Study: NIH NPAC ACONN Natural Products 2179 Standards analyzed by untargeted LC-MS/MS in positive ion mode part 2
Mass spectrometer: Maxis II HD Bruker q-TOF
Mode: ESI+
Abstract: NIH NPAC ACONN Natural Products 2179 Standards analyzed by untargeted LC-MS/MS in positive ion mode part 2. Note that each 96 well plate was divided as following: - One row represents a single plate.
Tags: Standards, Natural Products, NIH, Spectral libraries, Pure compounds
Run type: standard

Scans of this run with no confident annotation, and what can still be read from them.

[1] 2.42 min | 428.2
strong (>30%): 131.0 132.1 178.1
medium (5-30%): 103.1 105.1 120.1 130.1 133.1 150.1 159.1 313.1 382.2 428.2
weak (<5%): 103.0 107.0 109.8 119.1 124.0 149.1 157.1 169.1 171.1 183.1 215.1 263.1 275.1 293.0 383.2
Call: Ion formula probably C24H30NO6+. Estimated probability 0.56.
Chance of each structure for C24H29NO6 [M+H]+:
- 0.39 Cc1ccc(C(=O)OCc2ccc(C(CNC(=O)OC(C)(C)C)C(=O)O)cc2)c(C)c1
- 0.61 not listed

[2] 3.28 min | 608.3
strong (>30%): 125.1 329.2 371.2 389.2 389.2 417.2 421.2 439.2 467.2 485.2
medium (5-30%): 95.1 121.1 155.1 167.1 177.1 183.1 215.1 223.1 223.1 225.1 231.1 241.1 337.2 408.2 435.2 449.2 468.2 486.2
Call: Ion formula probably C31H46NO11+. Estimated probability 0.53.

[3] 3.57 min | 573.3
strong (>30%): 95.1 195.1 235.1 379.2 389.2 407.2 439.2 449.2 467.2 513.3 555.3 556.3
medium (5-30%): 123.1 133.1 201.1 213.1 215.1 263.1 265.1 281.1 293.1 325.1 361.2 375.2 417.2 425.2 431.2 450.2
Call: C31H41O10+; most likely C31H40O10 as [M+H]+. No structure assigned. Estimated probability 0.76.
Chance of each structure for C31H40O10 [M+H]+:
- 0.45 Humilin B, COC(=O)CC1C(C)(C)C(OC(=O)C(C)C)C2(O)C(=O)C1(C)C1CCC3(C)C(c4ccoc4)OC(=O)CC3C13OC23
- 0.04 Moluccensin r, COC(=O)C(O)C1C(C)(C)C(OC(=O)C(C)C)C2(O)CC3=C4CC(=O)OC(c5ccoc5)C4(C)CCC3C1(C)C2=O
- 0.51 not listed

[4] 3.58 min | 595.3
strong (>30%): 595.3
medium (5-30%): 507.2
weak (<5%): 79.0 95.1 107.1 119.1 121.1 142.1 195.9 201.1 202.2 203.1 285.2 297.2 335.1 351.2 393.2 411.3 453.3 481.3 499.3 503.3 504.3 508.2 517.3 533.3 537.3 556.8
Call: Ion formula probably C31H40NaO10+. Estimated probability 0.62.

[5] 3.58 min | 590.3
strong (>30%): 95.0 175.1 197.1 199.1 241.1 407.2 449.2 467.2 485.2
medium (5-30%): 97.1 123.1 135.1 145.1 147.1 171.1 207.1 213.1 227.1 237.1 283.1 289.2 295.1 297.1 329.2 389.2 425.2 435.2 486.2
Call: Composition C31H44NO10+; not identified further. Estimated probability 0.99.

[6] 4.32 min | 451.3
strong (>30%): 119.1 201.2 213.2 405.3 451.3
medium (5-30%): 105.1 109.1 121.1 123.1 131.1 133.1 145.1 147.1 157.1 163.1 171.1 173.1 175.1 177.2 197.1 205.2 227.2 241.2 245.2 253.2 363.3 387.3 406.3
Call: Ion formula probably C30H43O3+. Estimated probability 0.86.
Chance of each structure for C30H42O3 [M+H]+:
- 0.45 Dysolenticin B, CC(C)=CC1C=C(C2CCC3(C)C4=CCC5C(C)(C)C(=O)CCC5(C)C4CCC23C)C(=O)O1
- 0.55 not listed

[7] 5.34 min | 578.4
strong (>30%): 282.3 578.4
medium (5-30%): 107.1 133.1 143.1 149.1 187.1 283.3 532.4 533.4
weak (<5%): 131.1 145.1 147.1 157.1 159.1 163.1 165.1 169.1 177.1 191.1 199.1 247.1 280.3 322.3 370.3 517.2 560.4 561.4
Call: Ion formula probably C34H60NO6+. Estimated probability 0.53.
